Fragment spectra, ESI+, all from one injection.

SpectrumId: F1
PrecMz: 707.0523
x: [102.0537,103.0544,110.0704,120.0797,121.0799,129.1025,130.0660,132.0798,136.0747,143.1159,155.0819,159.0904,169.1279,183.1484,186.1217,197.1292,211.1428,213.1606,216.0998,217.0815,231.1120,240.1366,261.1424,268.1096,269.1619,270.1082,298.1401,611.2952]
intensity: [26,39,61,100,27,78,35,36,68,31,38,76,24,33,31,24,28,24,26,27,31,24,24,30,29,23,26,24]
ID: Low-mass fragments fit 132.0798 C9H10N+, 129.1025 C6H13N2O+, 103.0544 C8H7+, 102.0537 C4H8NO2+. Retention time: 6.8 min.

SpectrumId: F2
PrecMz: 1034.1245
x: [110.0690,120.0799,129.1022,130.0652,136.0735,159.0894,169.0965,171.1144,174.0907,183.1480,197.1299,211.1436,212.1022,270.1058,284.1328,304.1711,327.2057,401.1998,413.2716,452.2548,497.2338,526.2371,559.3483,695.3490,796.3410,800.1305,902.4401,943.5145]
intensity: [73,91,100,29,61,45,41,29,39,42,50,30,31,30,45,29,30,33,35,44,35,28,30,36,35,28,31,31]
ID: Low-mass fragments fit 130.0652 C9H8N+, 120.0799 C8H10N+. Retention time: 6.8 min.

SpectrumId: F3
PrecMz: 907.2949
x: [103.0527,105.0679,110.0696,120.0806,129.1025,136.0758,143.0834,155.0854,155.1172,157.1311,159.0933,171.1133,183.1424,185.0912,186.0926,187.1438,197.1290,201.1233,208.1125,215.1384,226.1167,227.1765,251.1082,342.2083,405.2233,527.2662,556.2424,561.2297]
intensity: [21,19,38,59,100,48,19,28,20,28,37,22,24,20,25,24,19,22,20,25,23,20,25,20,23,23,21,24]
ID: Low-mass fragments fit 155.0854 C12H11+, 136.0758 C8H10NO+, 129.1025 C6H13N2O+, 120.0806 C8H10N+. Retention time: 6.9 min.

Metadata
Sample origin: Mus musculus
Instrument: maXis
Preparation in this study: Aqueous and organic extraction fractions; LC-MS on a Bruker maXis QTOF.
Extract: aqueous
Project: Mouse dataset
Tags: Mouse
